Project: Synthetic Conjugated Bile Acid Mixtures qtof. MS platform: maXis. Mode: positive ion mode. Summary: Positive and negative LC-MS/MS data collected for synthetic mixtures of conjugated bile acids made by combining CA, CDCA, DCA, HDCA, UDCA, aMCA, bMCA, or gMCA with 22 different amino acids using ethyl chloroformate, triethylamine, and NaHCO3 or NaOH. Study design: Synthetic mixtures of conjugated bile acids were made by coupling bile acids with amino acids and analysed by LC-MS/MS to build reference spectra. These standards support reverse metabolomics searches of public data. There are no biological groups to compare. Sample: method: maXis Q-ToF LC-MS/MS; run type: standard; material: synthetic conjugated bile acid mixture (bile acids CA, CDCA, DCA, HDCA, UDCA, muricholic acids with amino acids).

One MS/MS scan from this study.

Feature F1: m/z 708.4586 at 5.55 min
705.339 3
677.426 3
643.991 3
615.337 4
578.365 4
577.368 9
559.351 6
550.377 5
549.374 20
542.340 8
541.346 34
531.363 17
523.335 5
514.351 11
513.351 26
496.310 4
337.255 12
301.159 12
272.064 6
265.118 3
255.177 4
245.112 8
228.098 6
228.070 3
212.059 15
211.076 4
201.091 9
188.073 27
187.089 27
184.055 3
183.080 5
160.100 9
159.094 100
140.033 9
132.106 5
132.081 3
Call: Candidate ion formulas, none certain: C39H67NO8P+, score 0.25.
